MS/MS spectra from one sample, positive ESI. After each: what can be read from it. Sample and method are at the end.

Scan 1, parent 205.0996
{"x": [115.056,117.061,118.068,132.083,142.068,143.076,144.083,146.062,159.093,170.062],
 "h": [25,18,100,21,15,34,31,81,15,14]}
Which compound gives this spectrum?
[M+H]+ of C11H12N2O2, probably Tryptophan, NC(Cc1c[nH]c2ccccc12)C(=O)O. Class: Indoles and derivatives. Retention time: 57 s.
Candidates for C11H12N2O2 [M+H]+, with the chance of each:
- Tryptophan, NC(Cc1c[nH]c2ccccc12)C(=O)O: 0.72
- none of these: 0.28
Annotated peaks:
- 170.062: C11H8NO+
- 159.093: C10H11N2+ tryptophan immonium
- 146.062: C9H8NO+
- 144.083: C10H10N+
- 142.068: C10H8N+
- 132.083: C9H10N+
- 118.068: C8H8N+
- 115.056: C9H7+

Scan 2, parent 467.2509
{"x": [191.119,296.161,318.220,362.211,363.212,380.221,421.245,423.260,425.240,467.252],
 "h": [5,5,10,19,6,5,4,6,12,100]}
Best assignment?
Ion formula probably C22H35N4O7+. Retention time: 153 s.
Candidates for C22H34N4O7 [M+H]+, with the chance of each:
- CC(=O)NC(CCCCN=c1ccn(CCCCC(NC(C)=O)C(=O)O)c(C)c1O)C(=O)O: 0.23
- none of these: 0.77
Annotated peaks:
- 467.252: precursor
- 425.240: C20H33N4O6+
- 421.245: C21H33N4O5+
- 380.221: C19H30N3O5+
- 362.211: C19H28N3O4+
- 318.220: C18H28N3O2+
- 191.119: C11H15N2O+

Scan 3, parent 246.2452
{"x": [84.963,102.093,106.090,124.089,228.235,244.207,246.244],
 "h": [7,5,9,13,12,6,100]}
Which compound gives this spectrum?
The ion is C14H32NO2+. Retention time: 271 s.

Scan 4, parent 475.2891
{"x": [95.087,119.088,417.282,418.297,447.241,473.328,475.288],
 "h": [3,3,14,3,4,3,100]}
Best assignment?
Ion formula probably C22H44NaO9+. A better scan would help confirm this. Retention time: 352 s.

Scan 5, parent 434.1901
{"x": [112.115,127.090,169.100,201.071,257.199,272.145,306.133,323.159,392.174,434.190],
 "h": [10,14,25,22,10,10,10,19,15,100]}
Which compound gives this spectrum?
Ion C17H32N5O4S2+, likely [M+H]+ of C17H31N5O4S2; structure open. A better scan would help confirm this. Retention time: 26 s.
Annotated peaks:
- 434.190: precursor
- 392.174: C16H30N3O4S2+
- 272.145: C12H22N3O2S+
- 257.199: C12H25N4O2+
- 169.100: C8H13N2O2+

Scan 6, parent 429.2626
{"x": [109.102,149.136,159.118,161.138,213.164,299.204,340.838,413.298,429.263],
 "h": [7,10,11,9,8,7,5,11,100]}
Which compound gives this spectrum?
The ion is C24H38NaO5+. A better scan would help confirm this. Retention time: 294 s.

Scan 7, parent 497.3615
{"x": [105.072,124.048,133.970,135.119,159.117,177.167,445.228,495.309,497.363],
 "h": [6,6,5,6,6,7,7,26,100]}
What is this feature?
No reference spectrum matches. No formula scored well. Fragments with one fitting formula: 135.119 C10H15+, 105.072 C8H9+. Retention time: 386 s.

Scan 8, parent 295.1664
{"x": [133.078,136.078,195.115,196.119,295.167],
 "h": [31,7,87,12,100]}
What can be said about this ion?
Ion formula probably C15H23N2O4+. Retention time: 135 s.
Annotated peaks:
- 295.167: precursor
- 195.115: C10H15N2O2+
- 136.078: C8H10NO+
- 133.078: C8H9N2+

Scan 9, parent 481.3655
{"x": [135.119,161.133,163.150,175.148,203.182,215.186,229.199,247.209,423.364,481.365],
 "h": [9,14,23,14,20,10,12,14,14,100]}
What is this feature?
Ion formula probably C30H50NaO3+. Retention time: 439 s.
Annotated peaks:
- 481.365: precursor
- 247.209: C17H27O+
- 229.199: C17H25+
- 203.182: C15H23+
- 163.150: C12H19+
- 135.119: C10H15+

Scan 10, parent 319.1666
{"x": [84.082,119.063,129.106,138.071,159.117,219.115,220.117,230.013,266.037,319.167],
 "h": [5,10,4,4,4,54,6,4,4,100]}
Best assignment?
Ion formula probably C17H23N2O4+. A better scan would help confirm this. Retention time: 154 s.
Annotated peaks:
- 319.167: precursor
- 219.115: C12H15N2O2+
- 159.117: C12H15+
- 119.063: C7H7N2+
- 84.082: C5H10N+

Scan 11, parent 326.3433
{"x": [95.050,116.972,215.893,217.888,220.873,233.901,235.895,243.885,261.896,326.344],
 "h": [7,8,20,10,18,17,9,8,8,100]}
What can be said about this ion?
The ion is C21H44NO+. A better scan would help confirm this. Retention time: 577 s.

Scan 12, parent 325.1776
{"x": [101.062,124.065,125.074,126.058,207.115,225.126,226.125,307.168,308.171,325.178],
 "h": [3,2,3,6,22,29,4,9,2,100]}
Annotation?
Ion C16H25N2O5+, likely [M+H]+ of C16H24N2O5; structure open. A better scan would help confirm this. Retention time: 165 s.
Annotated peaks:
- 325.178: precursor
- 307.168: C16H23N2O4+
- 226.125: C15H16NO+
- 225.126: C11H17N2O3+
- 207.115: C11H15N2O2+
- 101.062: C5H9O2+

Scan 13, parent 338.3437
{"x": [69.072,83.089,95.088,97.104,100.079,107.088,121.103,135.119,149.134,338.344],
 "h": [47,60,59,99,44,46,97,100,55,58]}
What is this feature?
A weak lead: FA 22:1 amide, C22H43NO, [M+H]+. Retention time: 614 s.
Annotated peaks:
- 338.344: precursor
- 149.134: C11H17+
- 135.119: C10H15+
- 121.103: C9H13+
- 97.104: C7H13+

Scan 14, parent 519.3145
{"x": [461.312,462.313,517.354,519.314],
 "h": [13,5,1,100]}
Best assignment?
Ion C24H48NaO10+, likely [M+Na]+ of C24H48O10; structure open. Class: Carboxylic acids and derivatives. Retention time: 351 s.
Candidates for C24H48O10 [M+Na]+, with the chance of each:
- CCCCCCCCOCCOCCOCCOCCOCCOCCOCCOCC(=O)O: 0.49
- none of these: 0.51

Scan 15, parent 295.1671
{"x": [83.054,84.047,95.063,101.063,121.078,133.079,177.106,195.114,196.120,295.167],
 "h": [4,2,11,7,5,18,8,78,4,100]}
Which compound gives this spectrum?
The ion is C15H23N2O4+. A better scan would help confirm this. Retention time: 140 s.
Annotated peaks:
- 295.167: precursor
- 195.114: C10H15N2O2+
- 133.079: C8H9N2+
- 121.078: C7H9N2+

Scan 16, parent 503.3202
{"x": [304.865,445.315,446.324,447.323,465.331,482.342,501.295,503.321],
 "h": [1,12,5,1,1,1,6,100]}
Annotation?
Ion C24H48NaO9+, likely [M+Na]+ of C24H48O9; structure open. A better scan would help confirm this. Retention time: 396 s.
Candidates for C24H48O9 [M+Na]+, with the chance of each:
- CCCCCCCCCCOCCOCCOCCOCCOCCOCCOCC(=O)O: 0.33
- none of these: 0.67
Annotated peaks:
- 503.321: precursor
- 445.315: C22H46NaO7+

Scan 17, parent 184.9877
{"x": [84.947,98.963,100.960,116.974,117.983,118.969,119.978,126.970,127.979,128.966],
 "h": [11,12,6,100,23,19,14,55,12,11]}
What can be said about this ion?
Reads as inorganic or metal-containing ion. Retention time: 635 s.

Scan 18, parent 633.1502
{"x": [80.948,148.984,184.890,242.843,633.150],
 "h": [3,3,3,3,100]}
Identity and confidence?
Ion formula probably C27H30NaO16+. A better scan would help confirm this. Retention time: 538 s.

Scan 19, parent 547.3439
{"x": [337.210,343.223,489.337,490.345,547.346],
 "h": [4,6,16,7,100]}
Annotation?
Ion formula probably C26H52NaO10+. A better scan would help confirm this. Retention time: 398 s.

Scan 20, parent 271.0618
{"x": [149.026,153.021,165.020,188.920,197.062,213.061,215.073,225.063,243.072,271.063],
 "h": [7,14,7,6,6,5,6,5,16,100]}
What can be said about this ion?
The ion is C15H11O5+. Retention time: 265 s.

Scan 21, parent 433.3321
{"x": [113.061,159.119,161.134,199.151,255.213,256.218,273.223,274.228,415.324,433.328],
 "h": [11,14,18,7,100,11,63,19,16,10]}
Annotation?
Tentatively Barbourgenin, CC1C2C(CC3C4CCC5CC(O)CCC5(C)C4CCC32C)OC12CCC(CO)CO2 or a related isomer (C27H44O4, [M+H]+). Retention time: 423 s.
Annotated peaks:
- 415.324: C27H43O3+
- 273.223: C19H29O+
- 255.213: C19H27+
- 199.151: C15H19+
- 161.134: C12H17+
- 159.119: C12H15+
- 113.061: C6H9O2+

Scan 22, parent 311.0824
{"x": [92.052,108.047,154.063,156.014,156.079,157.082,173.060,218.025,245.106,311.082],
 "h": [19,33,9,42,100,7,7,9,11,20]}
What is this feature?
[M+H]+ of C12H14N4O4S, probably Sulfadimethoxine, COc1cc(NS(=O)(=O)c2ccc(N)cc2)nc(OC)n1. Class: Benzene and substituted derivatives. Retention time: 232 s.
Candidates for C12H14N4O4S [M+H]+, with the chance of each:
- Sulfadimethoxine, COc1cc(NS(=O)(=O)c2ccc(N)cc2)nc(OC)n1: 0.79
- sulphamoprine, COc1cc(OC)nc(NS(=O)(=O)c2ccc(N)cc2)n1: 0.09
- Sulfadoxine, COc1ncnc(NS(=O)(=O)c2ccc(N)cc2)c1OC: 0.05
- none of these: 0.07
Annotated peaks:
- 311.082: precursor
- 245.106: C12H13N4O2+
- 218.025: C6H8N3O4S+
- 156.079: C6H10N3O2+
- 156.014: C6H6NO2S+
- 154.063: C6H8N3O2+
- 108.047: C6H6NO+

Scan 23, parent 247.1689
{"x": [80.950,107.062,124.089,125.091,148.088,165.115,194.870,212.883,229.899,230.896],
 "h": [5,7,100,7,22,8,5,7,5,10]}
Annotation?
Ion formula probably C12H19N6+. A better scan would help confirm this. Retention time: 629 s.
Annotated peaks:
- 165.115: C8H13N4+
- 148.088: C8H10N3+
- 124.089: C6H10N3+
- 107.062: C6H7N2+

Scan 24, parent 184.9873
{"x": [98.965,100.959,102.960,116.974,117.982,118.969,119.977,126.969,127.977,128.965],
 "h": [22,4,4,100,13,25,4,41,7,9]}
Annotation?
Reads as inorganic or metal-containing ion. Retention time: 662 s.

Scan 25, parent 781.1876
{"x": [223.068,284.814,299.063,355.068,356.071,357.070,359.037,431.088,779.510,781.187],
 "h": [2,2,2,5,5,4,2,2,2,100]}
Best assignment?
Reads as siloxane background ion. A better scan would help confirm this. Retention time: 597 s.

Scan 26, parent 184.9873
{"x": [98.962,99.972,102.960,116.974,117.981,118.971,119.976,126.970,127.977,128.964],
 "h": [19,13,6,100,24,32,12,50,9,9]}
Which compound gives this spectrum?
Reads as inorganic or metal-containing ion. Retention time: 666 s.

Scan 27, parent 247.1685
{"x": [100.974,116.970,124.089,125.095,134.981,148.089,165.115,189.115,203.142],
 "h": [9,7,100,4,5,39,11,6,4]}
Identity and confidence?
Ion formula probably C12H19N6+. Retention time: 483 s.
Annotated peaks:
- 189.115: C10H13N4+
- 165.115: C8H13N4+
- 148.089: C8H10N3+
- 124.089: C6H10N3+

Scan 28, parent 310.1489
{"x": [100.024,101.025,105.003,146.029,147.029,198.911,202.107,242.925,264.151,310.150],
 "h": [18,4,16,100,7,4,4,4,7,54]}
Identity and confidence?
Ion formula probably C16H24NO3S+. Retention time: 142 s.
Candidates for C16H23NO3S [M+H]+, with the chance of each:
- CCC(C)(C)c1ccc(OCC2NC(C(=O)O)CS2)cc1: 0.10
- Cc1ccc(C(C)(C)C)c(OCC2NC(C(=O)O)CS2)c1: 0.08
- none of these: 0.82
Annotated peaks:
- 310.150: precursor
- 147.029: C9H7S+
- 146.029: C5H8NO2S+
- 105.003: C3H5O2S+
- 100.024: C4H6NS+

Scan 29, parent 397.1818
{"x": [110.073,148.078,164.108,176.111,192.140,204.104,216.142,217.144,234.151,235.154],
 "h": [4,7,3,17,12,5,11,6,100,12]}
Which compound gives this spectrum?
Ion formula probably C19H29N2O5S+. Retention time: 219 s.
Annotated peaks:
- 234.151: C14H20NO2+
- 217.144: C11H21O4+
- 204.104: C12H14NO2+
- 192.140: C12H18NO+
- 148.078: C9H10NO+

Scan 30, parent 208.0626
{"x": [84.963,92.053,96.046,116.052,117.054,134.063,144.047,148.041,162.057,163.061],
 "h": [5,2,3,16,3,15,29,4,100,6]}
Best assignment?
Ion C10H10NO4+, likely [M+H]+ of C10H9NO4; structure open. A better scan would help confirm this. Retention time: 102 s.
Candidates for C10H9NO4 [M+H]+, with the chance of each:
- 2-(7-hydroxy-2-oxo-1,3-dihydroindol-3-yl)acetic acid, O=C(O)CC1C(=O)Nc2c(O)cccc21: 0.11
- 2-(6-hydroxy-2-oxo-1,3-dihydroindol-3-yl)acetic acid, O=C(O)CC1C(=O)Nc2cc(O)ccc21: 0.04
- none of these: 0.85
Annotated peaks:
- 162.057: C9H8NO2+
- 148.041: C8H6NO2+
- 144.047: C9H6NO+
- 134.063: C8H8NO+
- 116.052: C8H6N+

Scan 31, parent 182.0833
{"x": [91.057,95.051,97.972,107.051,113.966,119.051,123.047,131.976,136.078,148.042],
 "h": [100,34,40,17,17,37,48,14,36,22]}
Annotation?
[M+H]+ of C9H11NO3, probably Tyrosine, NC(Cc1ccc(O)cc1)C(=O)O. Class: Carboxylic acids and derivatives. Retention time: 23 s.
Candidates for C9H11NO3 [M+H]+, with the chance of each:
- Tyrosine, NC(Cc1ccc(O)cc1)C(=O)O: 0.86
- none of these: 0.14
Annotated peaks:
- 148.042: C8H6NO2+
- 136.078: C8H10NO+ tyrosine immonium
- 123.047: C7H7O2+
- 119.051: C8H7O+
- 107.051: C7H7O+ hydroxybenzyl
- 95.051: C6H7O+

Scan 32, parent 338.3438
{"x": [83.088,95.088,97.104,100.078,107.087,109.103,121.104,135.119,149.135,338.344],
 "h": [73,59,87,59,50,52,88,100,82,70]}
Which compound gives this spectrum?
A weak lead: FA 22:1 amide, C22H43NO, [M+H]+. Retention time: 551 s.
Annotated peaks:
- 338.344: precursor
- 149.135: C11H17+
- 135.119: C10H15+
- 121.104: C9H13+
- 109.103: C8H13+
- 107.087: C8H11+
- 100.078: C5H10NO+

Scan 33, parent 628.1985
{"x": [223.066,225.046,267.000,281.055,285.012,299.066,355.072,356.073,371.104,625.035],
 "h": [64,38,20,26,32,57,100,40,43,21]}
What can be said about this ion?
Reads as siloxane background ion. Retention time: 541 s.

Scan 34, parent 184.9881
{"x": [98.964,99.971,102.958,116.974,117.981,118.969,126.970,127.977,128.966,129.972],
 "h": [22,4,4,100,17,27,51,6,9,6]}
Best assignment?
Reads as inorganic or metal-containing ion. Retention time: 652 s.

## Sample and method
Species: Mus musculus
Instrument: maXis
Study design: Tyrosine hydroxylase (TH)-expressing gut-associated neurons in mice were chemogenetically activated with an excitatory DREADD and C21, compared with control virus mice. Fecal samples were collected before and during treatment, and cecal contents at the end, for untargeted metabolomics.
Genotype: TH-Cre
Time: day 9 of C21
Material: feces
Treatment: activating DREADD virus with C21
Tags: mouse, enteric nervous system
